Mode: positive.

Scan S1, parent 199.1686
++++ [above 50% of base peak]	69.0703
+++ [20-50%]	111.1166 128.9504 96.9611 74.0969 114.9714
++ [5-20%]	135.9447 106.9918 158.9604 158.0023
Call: Ion C12H23O2+, likely [M+H]+ of C12H22O2; structure open. Some main peaks are unassigned, so the spectrum may be mixed. Elutes at 7.9 min.

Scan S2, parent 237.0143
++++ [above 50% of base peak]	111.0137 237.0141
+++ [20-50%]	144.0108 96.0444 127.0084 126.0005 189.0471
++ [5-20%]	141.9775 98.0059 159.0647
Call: Ion formula probably C10H9N2OS2+. Class: Pyridines and derivatives. Estimated probability 0.64. Elutes at 7.8 min.
Fragment ions: 237.0141 = C10H9N2OS2+ precursor | 189.0471 = C10H9N2S+ (loss of OS) | 141.9775 = C5H4NS2+ (loss of C5H5NO) | 126.0005 = C5H4NOS+ | 98.0059 = C4H4NS+ | 96.0444 = C5H6NO+
Ranked candidates for C10H8N2OS2 [M+H]+: 0.17 1-oxido-2-(pyridin-2-yldisulfanyl)pyridin-1-ium, [O-][n+]1ccccc1SSc1ccccn1 | 0.07 2-pyridin-2-ylsulfinylsulfanylpyridine, [O-][S+](Sc1ccccn1)c1ccccn1 | 0.76 other

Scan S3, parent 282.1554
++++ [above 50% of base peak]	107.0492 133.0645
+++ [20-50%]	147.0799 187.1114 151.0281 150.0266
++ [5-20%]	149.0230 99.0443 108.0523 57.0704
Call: Low-mass fragments fit 57.0704 C4H9+. Formula: undetermined. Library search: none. Elutes at 7.8 min.

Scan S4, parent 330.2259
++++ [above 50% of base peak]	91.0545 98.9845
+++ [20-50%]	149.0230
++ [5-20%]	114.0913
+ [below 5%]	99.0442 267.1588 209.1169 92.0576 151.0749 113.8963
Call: Ion formula probably C17H32NO5+. Estimated probability 0.51. Elutes at 7.8 min.
Fragment ions: 267.1588 = C15H23O4+ (loss of C2H9NO) | 149.0230 = C8H5O3+ | 99.0442 = C5H7O2+ | 91.0545 = C7H7+
Ranked candidates for C17H28O5 [M+NH4]+: 0.30 Arteether, CCOC1OC2OC3(C)CCC4C(C)CCC(C1C)C24OO3 | 0.70 other

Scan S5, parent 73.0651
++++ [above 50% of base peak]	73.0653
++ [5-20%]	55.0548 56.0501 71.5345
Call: Ion C4H9O+, likely [M+H]+ of C4H8O; structure open. Elutes at 7.8 min.

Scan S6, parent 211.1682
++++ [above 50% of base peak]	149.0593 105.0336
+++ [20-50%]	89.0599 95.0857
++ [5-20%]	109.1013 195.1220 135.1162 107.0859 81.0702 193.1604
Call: Ion C13H23O2+, likely [M+H]+ of C13H22O2; structure open. Elutes at 7.8 min.

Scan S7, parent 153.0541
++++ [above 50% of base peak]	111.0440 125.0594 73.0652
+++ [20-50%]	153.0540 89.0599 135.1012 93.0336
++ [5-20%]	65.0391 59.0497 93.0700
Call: Tentatively Vanillin, COc1cc(C=O)ccc1O or a related isomer (C8H8O3, [M+H]+). Estimated probability 0.54. Elutes at 7.8 min.
Fragment ions: 153.0540 = C8H9O3+ precursor | 125.0594 = C7H9O2+ (loss of CO) | 111.0440 = C6H7O2+ (loss of C2H2O) | 93.0336 = C6H5O+ (loss of C2H4O2) | 65.0391 = C5H5+ (loss of C3H4O3)
Ranked candidates for C8H8O3 [M+H]+: 0.35 Vanillin, COc1cc(C=O)ccc1O | 0.07 5-methoxy-6-oxocyclohexa-1,3-diene-1-carbaldehyde, COC1C=CC=C(C=O)C1=O | 0.58 other

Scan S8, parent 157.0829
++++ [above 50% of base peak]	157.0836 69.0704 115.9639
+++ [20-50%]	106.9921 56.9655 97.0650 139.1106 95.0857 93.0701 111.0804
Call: Ion formula probably C6H14NaO3+. This scan alone may not settle the call. Some main peaks are unassigned, so the spectrum may be mixed. Elutes at 7.9 min.

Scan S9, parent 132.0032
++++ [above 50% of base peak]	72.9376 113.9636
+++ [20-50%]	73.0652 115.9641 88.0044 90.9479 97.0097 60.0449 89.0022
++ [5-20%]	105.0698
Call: Formula: undetermined. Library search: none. Elutes at 7.8 min.

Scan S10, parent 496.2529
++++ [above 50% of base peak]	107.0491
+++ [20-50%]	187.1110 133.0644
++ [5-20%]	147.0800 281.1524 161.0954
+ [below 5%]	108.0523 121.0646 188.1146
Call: Tentatively OCC1OC(OC(CCc2ccc(O)cc2)CC(O)CCc2ccc(O)cc2)C(O)C(O)C1O or a related isomer (C25H34O9, [M+NH4]+). Estimated probability 0.52. Elutes at 7.8 min.
Fragment ions: 187.1110 = C13H15O+ | 161.0954 = C11H13O+ | 147.0800 = C10H11O+ | 133.0644 = C9H9O+ | 107.0491 = C7H7O+
Ranked candidates for C25H34O9 [M+NH4]+: 0.52 OCC1OC(OC(CCc2ccc(O)cc2)CC(O)CCc2ccc(O)cc2)C(O)C(O)C1O | 0.06 OCC1OC(OC(CCc2ccc(O)cc2)C(O)CCCc2ccc(O)cc2)C(O)C(O)C1O | 0.42 other

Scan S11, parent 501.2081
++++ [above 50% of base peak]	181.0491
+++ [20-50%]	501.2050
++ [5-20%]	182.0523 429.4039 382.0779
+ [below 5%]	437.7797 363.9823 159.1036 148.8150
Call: Tentatively OCC1OC(OC(CCc2ccc(O)cc2)CC(O)CCc2ccc(O)cc2)C(O)C(O)C1O or a related isomer (C25H34O9, [M+Na]+). Another ion of the same compound would help confirm this. Estimated probability 0.56. Elutes at 7.8 min.
Fragment ions: 501.2050 = C25H34NaO9+ precursor | 181.0491 = C9H9O4+

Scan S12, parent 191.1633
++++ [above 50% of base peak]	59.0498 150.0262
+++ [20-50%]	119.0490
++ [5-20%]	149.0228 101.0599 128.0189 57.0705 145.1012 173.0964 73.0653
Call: Ion formula probably C10H23O3+. Some main peaks are unassigned, so the spectrum may be mixed. Elutes at 7.9 min.

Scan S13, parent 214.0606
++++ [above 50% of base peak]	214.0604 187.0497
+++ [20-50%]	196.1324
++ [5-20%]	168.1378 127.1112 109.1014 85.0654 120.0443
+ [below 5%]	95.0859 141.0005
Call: Ion C11H8N3O2+, likely [M+H]+ of C11H7N3O2; structure open. Elutes at 7.8 min.

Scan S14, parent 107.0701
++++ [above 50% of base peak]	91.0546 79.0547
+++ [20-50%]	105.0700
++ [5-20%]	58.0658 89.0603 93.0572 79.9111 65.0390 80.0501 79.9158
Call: The ion is C4H11O3+. Some main peaks are unassigned, so the spectrum may be mixed. Elutes at 7.9 min.

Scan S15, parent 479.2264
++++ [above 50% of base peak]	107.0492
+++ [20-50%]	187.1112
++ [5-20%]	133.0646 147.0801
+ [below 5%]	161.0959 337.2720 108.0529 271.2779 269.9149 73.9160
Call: Tentatively OCC1OC(OC(CCc2ccc(O)cc2)CC(O)CCc2ccc(O)cc2)C(O)C(O)C1O or a related isomer (C25H34O9, [M+H]+). Estimated probability 0.61. Elutes at 7.8 min.
Fragment ions: 187.1112 = C13H15O+ | 161.0959 = C11H13O+ | 147.0801 = C10H11O+ | 133.0646 = C9H9O+ | 107.0492 = C7H7O+
Ranked candidates for C25H34O9 [M+H]+: 0.61 OCC1OC(OC(CCc2ccc(O)cc2)CC(O)CCc2ccc(O)cc2)C(O)C(O)C1O | 0.05 OCC1OC(OC(CCCCc2ccc(O)c(O)c2)CCc2ccc(O)cc2)C(O)C(O)C1O | 0.34 other

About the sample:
The study covers: Bacteria, Fungi
MS platform: Q Exactive Plus
Material: building material coupon swab
Setting: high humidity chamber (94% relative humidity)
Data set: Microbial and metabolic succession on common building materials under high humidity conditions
Keywords: metabolomics, built environment
Accession: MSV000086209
